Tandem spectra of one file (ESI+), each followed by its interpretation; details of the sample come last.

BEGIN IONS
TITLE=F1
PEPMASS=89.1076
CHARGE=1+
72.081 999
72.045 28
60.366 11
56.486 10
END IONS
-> [M+H]+ of C4H12N2, probably Putrescine, NCCCCN. Estimated probability 0.90. RT 1162 s. Energy setting: 35.
Ranked candidates for C4H12N2 [M+H]+: Putrescine, NCCCCN: 0.90 | other: 0.10
Peaks: 72.081 C4H10N+ loss of NH3

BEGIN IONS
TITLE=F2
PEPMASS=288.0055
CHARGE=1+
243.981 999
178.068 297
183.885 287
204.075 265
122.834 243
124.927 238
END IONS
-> Reads as inorganic or metal-containing ion. Estimated probability 0.65. RT 1148 s. Energy setting: 35.

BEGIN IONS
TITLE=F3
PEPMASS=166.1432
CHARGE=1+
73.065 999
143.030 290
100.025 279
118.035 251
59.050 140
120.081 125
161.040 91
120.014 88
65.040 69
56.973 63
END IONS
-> Ion C7H20NO3+, likely [M+NH4]+ of C7H16O3; structure open. Estimated probability 0.82. The spectrum may be mixed. RT 1152 s. Energy setting: 35.
Ranked candidates for C7H16O3 [M+NH4]+: 1-(1-methoxypropan-2-yloxy)propan-2-ol, COCC(C)OCC(C)O: 0.20 | other: 0.80
Peaks: 73.065 C4H9O+ loss of C3H11NO2 | 59.050 C3H7O+ loss of C4H13NO2

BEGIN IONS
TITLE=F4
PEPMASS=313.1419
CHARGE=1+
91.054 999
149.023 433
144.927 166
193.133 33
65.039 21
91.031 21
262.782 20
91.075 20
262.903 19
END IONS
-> Likely Benzyl butyl phthalate, CCCCOC(=O)c1ccccc1C(=O)OCc1ccccc1 or a close isomer (C19H20O4, [M+H]+). Class: Benzene and substituted derivatives. Estimated probability 0.85. RT 1121 s. Energy setting: 35.
Ranked candidates for C19H20O4 [M+H]+: Benzyl butyl phthalate, CCCCOC(=O)c1ccccc1C(=O)OCc1ccccc1: 0.85 | other: 0.15
Peaks: 149.023 C8H5O3+ loss of C11H16O | 91.054 C7H7+

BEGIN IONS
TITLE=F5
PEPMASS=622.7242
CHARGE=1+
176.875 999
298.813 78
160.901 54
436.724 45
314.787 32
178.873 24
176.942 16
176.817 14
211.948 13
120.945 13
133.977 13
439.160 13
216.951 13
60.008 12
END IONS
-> Reads as inorganic or metal-containing ion. Estimated probability 0.80. RT 1128 s. Energy setting: 35.

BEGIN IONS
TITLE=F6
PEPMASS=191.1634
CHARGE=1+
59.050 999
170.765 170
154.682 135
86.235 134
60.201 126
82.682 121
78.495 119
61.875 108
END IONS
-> Ion C10H23O3+, likely [M+H]+ of C10H22O3; structure open. This scan alone may not settle the call. Estimated probability 0.91. RT 1152 s. Energy setting: 35.
Peaks: 59.050 C3H7O+ loss of C7H16O2

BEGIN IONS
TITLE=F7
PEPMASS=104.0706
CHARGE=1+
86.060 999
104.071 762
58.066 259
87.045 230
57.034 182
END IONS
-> Tentatively 3-aminoisobutanoic acid, CC(CN)C(=O)O (C4H9NO2, [M+H]+). Estimated probability 0.62. RT 1155 s. Energy setting: 35.
Ranked candidates for C4H9NO2 [M+H]+: 3-aminoisobutanoic acid, CC(CN)C(=O)O: 0.62 | other: 0.38
Peaks: 104.071 precursor | 87.045 C4H7O2+ loss of NH3 | 86.060 C4H8NO+ loss of H2O | 58.066 C3H8N+ loss of CH2O2 | 57.034 C3H5O+ loss of CH5NO

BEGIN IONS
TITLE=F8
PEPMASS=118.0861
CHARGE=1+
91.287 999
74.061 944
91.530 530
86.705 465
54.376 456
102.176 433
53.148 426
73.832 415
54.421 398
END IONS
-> Ion formula probably C5H12NO2+. This scan alone may not settle the call. Much of the strong signal is not assigned to this ion. RT 1141 s. Energy setting: 35.

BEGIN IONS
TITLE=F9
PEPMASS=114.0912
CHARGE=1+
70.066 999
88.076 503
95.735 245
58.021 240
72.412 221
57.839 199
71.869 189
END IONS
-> Ion formula probably C6H12NO+. Estimated probability 0.55. The spectrum may be mixed. RT 1131 s. Energy setting: 35.
Ranked candidates for C6H11NO [M+H]+: 2,4,5-trimethyl-2,5-dihydro-1,3-oxazole, CC1=NC(C)OC1C: 0.26 | other: 0.74
Peaks: 88.076 C4H10NO+ loss of C2H2 | 70.066 C4H8N+ loss of C2H4O

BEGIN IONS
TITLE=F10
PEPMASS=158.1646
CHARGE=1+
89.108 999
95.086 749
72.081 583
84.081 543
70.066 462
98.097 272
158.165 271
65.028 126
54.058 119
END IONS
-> Ion C8H20N3+, likely [M+H]+ of C8H19N3; structure open. Class: Organonitrogen compounds. Estimated probability 0.90. The spectrum may be mixed. RT 1138 s. Energy setting: 35.
Ranked candidates for C8H19N3 [M+H]+: NCC=CCNCCCCN (in silico): 0.20 | other: 0.80
Peaks: 158.165 precursor | 98.097 C6H12N+ loss of C2H8N2 | 89.108 C4H13N2+ loss of C4H7N | 84.081 C5H10N+ loss of C3H10N2 | 72.081 C4H10N+ loss of C4H10N2 | 70.066 C4H8N+ loss of C4H12N2

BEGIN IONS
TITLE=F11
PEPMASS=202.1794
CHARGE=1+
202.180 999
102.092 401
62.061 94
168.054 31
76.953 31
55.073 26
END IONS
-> [M+H]+ of C11H23NO2, probably 4-Hydroxy-1-(2-hydroxyethyl)-2,2,6,6-tetramethylpiperidine, CC1(C)CC(O)CC(C)(C)N1CCO. Estimated probability 0.77. RT 1155 s. Energy setting: 35.
Ranked candidates for C11H23NO2 [M+H]+: 4-Hydroxy-1-(2-hydroxyethyl)-2,2,6,6-tetramethylpiperidine, CC1(C)CC(O)CC(C)(C)N1CCO: 0.77 | other: 0.23
Peaks: 202.180 precursor | 102.092 C5H12NO+ loss of C6H12O | 62.061 C2H8NO+ loss of C9H16O

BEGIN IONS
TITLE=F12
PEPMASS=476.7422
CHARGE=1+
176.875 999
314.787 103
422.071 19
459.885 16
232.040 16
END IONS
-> Reads as inorganic or metal-containing ion. Estimated probability 0.65. RT 1145 s. Energy setting: 35.

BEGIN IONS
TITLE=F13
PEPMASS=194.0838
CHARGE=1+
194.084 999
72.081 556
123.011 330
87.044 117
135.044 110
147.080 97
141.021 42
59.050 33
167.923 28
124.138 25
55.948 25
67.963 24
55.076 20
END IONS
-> Ion formula probably C7H16NO3S+. Estimated probability 0.77. RT 1124 s. Energy setting: 35.
Peaks: 194.084 precursor | 123.011 C3H7O3S+ loss of C4H9N | 87.044 C4H7O2+ loss of C3H9NOS | 72.081 C4H10N+ loss of C3H6O3S | 59.050 C3H7O+ loss of C4H9NO2S

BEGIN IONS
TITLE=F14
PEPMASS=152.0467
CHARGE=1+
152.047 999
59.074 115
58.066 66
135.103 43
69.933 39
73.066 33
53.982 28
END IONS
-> Ion formula probably C6H11KNO+. Another ion of the same compound would help confirm this. RT 1155 s. Energy setting: 35.

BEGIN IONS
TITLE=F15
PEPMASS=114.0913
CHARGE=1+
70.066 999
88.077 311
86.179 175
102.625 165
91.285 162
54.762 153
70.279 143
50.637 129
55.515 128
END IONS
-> Ion C6H12NO+, likely [M+H]+ of C6H11NO; structure open. RT 1158 s. Energy setting: 35.

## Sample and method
Species: Mus musculus
Instrument: Thermo Q Exactive Orbitrap
Sample: treatment: 13C-glucose infusion of dam for 3 hours; health: normal pregnancy (euglycemic); material: fetal brain; time: embryonic day 15; genotype: wild type dam; chromatography: HILIC; SeQuant ZIC-HILIC (150 x 2.1mm,5um)
Study: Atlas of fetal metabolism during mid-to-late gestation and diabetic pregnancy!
